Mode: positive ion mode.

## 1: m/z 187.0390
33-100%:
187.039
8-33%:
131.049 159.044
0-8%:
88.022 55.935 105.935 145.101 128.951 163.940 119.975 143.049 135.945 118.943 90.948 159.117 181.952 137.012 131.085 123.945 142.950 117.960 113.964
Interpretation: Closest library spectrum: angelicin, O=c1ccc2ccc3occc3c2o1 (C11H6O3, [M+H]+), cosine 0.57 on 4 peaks; too weak to name it. No confident formula. It comes off at 5.0 min.

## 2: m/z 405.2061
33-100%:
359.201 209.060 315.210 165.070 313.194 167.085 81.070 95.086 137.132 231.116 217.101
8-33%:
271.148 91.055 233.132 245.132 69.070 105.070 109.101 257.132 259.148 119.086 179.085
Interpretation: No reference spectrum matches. No confident formula. Small ions: 137.132 C10H17+, 95.086 C7H11+, 81.070 C6H9+. It comes off at 5.1 min.

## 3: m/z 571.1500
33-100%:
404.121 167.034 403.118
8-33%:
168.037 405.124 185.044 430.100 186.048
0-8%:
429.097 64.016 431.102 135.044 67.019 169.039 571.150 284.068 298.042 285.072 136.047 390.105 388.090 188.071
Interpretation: Tentative composition C32H25O10+. The selected precursor is its M+2 isotope peak. Estimated probability 0.57. It comes off at 5.1 min.

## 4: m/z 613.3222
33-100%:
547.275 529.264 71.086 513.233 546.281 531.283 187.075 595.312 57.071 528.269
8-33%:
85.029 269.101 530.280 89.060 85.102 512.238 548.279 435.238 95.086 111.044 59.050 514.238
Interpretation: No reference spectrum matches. No confident formula. Small ions: 89.060 C4H9O2+, 85.029 C4H5O2+, 71.086 C5H11+. It comes off at 5.2 min.

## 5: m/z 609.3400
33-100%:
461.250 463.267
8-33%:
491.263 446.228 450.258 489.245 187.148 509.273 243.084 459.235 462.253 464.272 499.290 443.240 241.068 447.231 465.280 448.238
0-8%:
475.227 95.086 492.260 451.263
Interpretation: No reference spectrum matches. No confident formula. Small ions: 95.086 C7H11+. It comes off at 5.2 min.

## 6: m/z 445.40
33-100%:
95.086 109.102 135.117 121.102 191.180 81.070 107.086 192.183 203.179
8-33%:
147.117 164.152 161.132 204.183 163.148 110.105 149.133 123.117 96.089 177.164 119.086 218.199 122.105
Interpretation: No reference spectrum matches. No confident formula. Small ions: 135.117 C10H15+, 109.102 C8H13+, 95.086 C7H11+. It comes off at 5.3 min.

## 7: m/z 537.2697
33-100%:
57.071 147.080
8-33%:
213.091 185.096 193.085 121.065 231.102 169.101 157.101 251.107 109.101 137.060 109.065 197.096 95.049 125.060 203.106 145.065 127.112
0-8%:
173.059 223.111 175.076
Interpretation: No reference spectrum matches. No confident formula. Small ions: 169.101 C13H13+, 121.065 C8H9O+, 57.071 C4H9+. It comes off at 5.4 min.

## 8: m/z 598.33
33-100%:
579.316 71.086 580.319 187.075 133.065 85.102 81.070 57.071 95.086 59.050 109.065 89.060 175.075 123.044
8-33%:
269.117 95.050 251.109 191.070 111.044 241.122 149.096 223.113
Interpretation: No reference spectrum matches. No confident formula. Small ions: 85.102 C6H13+, 81.070 C6H9+, 71.086 C5H11+. It comes off at 5.5 min.

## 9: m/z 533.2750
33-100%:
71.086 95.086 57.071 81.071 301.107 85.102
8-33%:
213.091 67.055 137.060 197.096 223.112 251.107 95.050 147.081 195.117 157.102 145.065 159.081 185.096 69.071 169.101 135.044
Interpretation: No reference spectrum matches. No confident formula. Small ions: 95.086 C7H11+, 81.071 C6H9+, 71.086 C5H11+. It comes off at 5.7 min.

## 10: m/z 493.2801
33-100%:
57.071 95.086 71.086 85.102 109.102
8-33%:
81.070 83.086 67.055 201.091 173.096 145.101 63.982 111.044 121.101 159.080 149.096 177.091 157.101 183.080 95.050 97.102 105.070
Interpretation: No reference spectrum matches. No confident formula. Small ions: 95.086 C7H11+, 85.102 C6H13+, 71.086 C5H11+. It comes off at 5.8 min.

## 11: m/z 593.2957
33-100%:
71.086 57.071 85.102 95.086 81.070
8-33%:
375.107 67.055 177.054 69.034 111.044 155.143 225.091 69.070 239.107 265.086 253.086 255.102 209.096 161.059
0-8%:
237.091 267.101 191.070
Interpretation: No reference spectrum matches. No confident formula. Small ions: 95.086 C7H11+, 85.102 C6H13+, 71.086 C5H11+. It comes off at 5.9 min.

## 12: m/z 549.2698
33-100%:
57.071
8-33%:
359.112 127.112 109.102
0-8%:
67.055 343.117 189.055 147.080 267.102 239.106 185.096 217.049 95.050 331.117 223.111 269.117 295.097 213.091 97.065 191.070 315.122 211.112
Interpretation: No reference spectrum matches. No confident formula. Small ions: 127.112 C8H15O+, 109.102 C8H13+, 67.055 C5H7+. It comes off at 5.9 min.

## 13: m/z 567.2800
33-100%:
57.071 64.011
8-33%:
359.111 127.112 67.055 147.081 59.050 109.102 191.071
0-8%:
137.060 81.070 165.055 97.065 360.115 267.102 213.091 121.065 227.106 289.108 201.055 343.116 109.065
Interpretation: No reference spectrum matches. No confident formula. Small ions: 127.112 C8H15O+, 67.055 C5H7+, 57.071 C4H9+. It comes off at 5.9 min.

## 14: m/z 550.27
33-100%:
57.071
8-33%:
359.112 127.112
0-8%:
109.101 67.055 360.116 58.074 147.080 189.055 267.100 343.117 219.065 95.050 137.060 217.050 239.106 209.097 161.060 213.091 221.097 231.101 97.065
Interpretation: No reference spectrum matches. No confident formula. Small ions: 127.112 C8H15O+, 109.101 C8H13+, 67.055 C5H7+. It comes off at 5.9 min.

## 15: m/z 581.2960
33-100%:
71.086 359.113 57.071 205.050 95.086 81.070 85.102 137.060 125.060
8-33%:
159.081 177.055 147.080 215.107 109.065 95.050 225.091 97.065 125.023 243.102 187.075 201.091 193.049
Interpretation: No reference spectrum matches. No confident formula. Small ions: 95.086 C7H11+, 81.070 C6H9+, 71.086 C5H11+. It comes off at 6.0 min.

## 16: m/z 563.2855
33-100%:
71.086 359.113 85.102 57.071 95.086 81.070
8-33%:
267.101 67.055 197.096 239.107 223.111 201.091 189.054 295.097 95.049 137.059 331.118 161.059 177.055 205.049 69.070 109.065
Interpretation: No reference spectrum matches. No confident formula. Small ions: 95.086 C7H11+, 85.102 C6H13+, 71.086 C5H11+. It comes off at 6.0 min.

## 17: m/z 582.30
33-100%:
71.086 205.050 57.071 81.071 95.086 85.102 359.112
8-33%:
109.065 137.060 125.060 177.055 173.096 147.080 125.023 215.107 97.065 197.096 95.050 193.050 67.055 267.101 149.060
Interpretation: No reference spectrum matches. No confident formula. Small ions: 95.086 C7H11+, 81.071 C6H9+, 71.086 C5H11+. It comes off at 6.0 min.

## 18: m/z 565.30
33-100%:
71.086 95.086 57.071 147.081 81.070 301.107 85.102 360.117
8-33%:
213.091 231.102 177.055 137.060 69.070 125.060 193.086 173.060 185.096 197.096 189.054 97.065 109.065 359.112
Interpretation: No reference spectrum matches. No confident formula. Small ions: 95.086 C7H11+, 81.070 C6H9+, 71.086 C5H11+. It comes off at 6.0 min.

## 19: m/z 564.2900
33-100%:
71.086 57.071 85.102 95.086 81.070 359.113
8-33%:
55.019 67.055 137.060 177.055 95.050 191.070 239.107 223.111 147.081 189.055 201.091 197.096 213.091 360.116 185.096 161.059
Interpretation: Tentative composition C30H43O10+. The selected precursor is its M+1 isotope peak. Estimated probability 0.72. It comes off at 6.0 min.

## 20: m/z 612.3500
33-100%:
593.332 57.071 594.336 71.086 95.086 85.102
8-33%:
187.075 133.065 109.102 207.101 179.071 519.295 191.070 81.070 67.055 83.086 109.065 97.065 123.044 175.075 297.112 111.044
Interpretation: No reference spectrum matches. No confident formula. Small ions: 95.086 C7H11+, 85.102 C6H13+, 71.086 C5H11+. It comes off at 6.0 min.

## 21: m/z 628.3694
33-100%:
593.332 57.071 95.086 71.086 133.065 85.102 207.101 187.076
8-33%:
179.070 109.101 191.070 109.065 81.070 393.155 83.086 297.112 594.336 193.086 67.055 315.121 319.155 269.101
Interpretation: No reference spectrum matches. No confident formula. Small ions: 95.086 C7H11+, 85.102 C6H13+, 71.086 C5H11+. It comes off at 6.0 min.

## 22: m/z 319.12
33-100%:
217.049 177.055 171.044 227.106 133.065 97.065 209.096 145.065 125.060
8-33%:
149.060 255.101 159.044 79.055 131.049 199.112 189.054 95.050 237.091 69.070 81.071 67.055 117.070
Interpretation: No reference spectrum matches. No confident formula. Small ions: 125.060 C7H9O2+, 97.065 C6H9O+, 79.055 C6H7+. It comes off at 6.1 min.

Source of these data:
Sample origin: Euphorbiaceae
Acquired on: Q-Exactive Plus
Preparation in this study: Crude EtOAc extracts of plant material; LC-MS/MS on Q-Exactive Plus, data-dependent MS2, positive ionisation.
This injection: setting: New Caledonia; method: Q-Exactive Plus, ddMS2, positive mode; material: plant crude extract; extract: ethyl acetate
Dataset: New Caledonian Euphorbiaceae part2
